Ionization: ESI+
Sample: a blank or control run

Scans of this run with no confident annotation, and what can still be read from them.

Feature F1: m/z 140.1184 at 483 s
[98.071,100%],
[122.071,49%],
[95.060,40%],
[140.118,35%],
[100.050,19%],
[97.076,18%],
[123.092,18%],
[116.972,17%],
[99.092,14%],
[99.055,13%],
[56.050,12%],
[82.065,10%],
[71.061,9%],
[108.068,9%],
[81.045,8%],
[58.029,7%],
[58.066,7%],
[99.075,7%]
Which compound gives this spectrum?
Ion C7H14N3+, likely [M+H]+ of C7H13N3; structure open. Confidence 0.87.
Peaks: 56.050 = C3H6N+ loss of C4H8N2 | 58.066 = C3H8N+ loss of C4H6N2 | 71.061 = C3H7N2+ loss of C4H7N | 81.045 = C4H5N2+ loss of C3H9N | 82.065 = C5H8N+ loss of C2H6N2 | 95.060 = C5H7N2+ loss of C2H7N | 97.076 = C5H9N2+ loss of C2H5N | 98.071 = C4H8N3+ loss of C3H6 | 99.092 = C5H11N2+ loss of C2H3N | 123.092 = C7H11N2+ loss of NH3 | 140.118 = C7H14N3+ (precursor)

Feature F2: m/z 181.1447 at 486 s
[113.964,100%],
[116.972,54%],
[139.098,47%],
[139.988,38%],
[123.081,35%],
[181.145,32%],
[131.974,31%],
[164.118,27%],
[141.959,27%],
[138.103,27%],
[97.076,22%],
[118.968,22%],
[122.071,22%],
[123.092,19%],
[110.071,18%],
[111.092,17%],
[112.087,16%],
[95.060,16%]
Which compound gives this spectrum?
Composition C9H17N4+; not identified further. This ion alone may not settle the call.

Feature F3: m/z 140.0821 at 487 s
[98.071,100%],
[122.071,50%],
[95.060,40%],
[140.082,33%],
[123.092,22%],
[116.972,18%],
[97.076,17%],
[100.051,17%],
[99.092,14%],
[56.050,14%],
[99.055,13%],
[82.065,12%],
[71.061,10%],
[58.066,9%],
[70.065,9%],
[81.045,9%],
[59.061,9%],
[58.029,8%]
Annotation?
Ion C6H10N3O+, likely [M+H]+ of C6H9N3O; structure open. Confidence 0.84.
Peaks: 56.050 = C3H6N+ loss of C3H4N2O | 58.029 = C2H4NO+ loss of C4H6N2 | 58.066 = C3H8N+ loss of C3H2N2O | 59.061 = C2H7N2+ loss of C4H3NO | 70.065 = C4H8N+ loss of C2H2N2O | 71.061 = C3H7N2+ loss of C3H3NO | 81.045 = C4H5N2+ loss of C2H5NO | 82.065 = C5H8N+ loss of CH2N2O | 95.060 = C5H7N2+ loss of CH3NO | 97.076 = C5H9N2+ loss of HNCO | 98.071 = C4H8N3+ loss of C2H2O | 99.055 = C4H7N2O+ loss of C2H3N | 100.051 = C3H6N3O+ loss of C3H4 | 122.071 = C6H8N3+ loss of H2O | 140.082 = C6H10N3O+ (precursor)

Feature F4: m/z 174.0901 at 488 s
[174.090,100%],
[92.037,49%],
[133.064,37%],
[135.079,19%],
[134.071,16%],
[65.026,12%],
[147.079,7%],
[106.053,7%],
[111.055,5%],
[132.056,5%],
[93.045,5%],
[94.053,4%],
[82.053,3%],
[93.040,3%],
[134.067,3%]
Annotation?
Neutral losses: HCN to 147.079. By mass alone: 134.071 C7H8N3+, 132.056 C7H6N3+.

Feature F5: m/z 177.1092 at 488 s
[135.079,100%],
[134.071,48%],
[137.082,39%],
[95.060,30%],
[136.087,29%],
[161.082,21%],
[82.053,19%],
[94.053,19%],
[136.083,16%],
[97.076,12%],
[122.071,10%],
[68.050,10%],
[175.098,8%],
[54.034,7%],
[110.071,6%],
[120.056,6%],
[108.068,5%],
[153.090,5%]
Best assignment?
By mass alone: 110.071 C5H8N3+, 97.076 C5H9N2+, 95.060 C5H7N2+.

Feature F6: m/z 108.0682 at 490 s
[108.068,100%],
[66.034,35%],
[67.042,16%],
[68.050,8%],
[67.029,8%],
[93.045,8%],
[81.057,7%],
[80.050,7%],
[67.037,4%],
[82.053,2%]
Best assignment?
Neutral losses: HCN to 81.057. By mass alone: 93.045 C5H5N2+, 80.050 C5H6N+, 68.050 C4H6N+, 67.029 C3H3N2+, 66.034 C4H4N+.

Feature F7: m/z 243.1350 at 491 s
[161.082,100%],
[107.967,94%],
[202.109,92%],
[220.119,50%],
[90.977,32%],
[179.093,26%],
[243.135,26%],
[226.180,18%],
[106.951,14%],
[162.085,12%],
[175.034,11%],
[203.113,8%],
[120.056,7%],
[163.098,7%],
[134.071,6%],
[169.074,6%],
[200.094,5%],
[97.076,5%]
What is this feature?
Composition C12H15N6+; not identified further. This ion alone may not settle the call. Some main peaks are unassigned, so the spectrum may be mixed.

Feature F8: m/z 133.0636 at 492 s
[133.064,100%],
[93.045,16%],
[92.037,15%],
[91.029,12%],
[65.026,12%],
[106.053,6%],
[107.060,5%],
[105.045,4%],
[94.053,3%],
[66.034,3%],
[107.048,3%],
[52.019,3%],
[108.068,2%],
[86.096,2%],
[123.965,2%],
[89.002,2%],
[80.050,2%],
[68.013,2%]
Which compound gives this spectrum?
Neutral losses: HCN to 106.053. By mass alone: 105.045 C6H5N2+, 93.045 C5H5N2+, 91.029 C5H3N2+, 86.096 C5H12N+, 66.034 C4H4N+.

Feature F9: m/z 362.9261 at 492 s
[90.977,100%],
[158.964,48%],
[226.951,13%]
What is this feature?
Probably not a sample metabolite as such: salt cluster ion, C5H5O10Na6+. Confidence 0.94.

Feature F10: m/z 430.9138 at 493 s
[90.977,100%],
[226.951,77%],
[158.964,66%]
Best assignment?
Probably not a sample metabolite as such: salt cluster ion, C6H6O12Na7+. Confidence 0.84.

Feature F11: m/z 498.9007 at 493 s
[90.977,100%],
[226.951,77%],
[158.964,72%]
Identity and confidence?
Probably not a sample metabolite as such: salt cluster ion, C7H3O10F6Na6+. Confidence 0.96.

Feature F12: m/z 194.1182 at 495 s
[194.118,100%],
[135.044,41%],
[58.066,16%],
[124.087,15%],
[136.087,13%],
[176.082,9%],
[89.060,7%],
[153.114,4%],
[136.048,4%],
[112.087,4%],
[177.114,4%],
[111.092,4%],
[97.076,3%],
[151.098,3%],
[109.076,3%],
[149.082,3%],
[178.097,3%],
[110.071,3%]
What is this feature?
Ion formula probably C11H16NO2+. Confidence 0.85.
Possible structures for C11H16NO2 [M]+ (probability): (4-carboxyphenyl)methyl-trimethylazanium, C[N+](C)(C)Cc1ccc(C(=O)O)cc1, p=0.26 | (3-carboxyphenyl)methyl-trimethylazanium, C[N+](C)(C)Cc1cccc(C(=O)O)c1, p=0.09 | none of these, p=0.65
Peaks: 58.066 = C3H8N+ loss of C8H8O2 | 135.044 = C8H7O2+ loss of C3H9N | 194.118 = C11H16NO2+ (precursor)

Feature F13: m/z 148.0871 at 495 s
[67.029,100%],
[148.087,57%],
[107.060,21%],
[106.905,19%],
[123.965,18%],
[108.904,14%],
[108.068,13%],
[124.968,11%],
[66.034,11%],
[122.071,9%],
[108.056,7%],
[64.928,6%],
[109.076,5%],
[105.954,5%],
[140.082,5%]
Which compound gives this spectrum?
Ion formula probably C8H10N3+. Confidence 0.88.
Peaks: 66.034 = C4H4N+ loss of C4H6N2 | 67.029 = C3H3N2+ loss of C5H7N | 107.060 = C6H7N2+ loss of C2H3N | 108.056 = C5H6N3+ loss of C3H4 | 108.068 = C6H8N2+• | 109.076 = C6H9N2+ loss of C2HN | 122.071 = C6H8N3+ loss of C2H2 | 148.087 = C8H10N3+ (precursor)

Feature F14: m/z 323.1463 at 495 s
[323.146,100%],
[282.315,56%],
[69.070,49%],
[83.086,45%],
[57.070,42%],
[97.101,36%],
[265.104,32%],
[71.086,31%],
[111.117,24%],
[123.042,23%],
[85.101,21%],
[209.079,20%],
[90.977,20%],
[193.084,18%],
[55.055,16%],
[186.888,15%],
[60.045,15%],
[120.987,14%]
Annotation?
Ion formula probably C15H24NaO6+. A better scan would help confirm this. Confidence 0.80.
Peaks: 55.055 = C4H7+ | 57.070 = C4H9+ | 69.070 = C5H9+ | 71.086 = C5H11+ | 83.086 = C6H11+ | 85.101 = C6H13+ | 97.101 = C7H13+ | 111.117 = C8H15+ | 123.042 = C5H8NaO2+ | 193.084 = C9H14NaO3+ loss of C6H10O3 | 209.079 = C9H14NaO4+ loss of C6H10O2 | 265.104 = C12H18NaO5+ loss of C3H6O | 323.146 = C15H24NaO6+ (precursor)

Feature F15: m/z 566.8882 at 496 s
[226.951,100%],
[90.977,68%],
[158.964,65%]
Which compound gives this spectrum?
Reads as inorganic or metal-containing ion. Confidence 0.80.
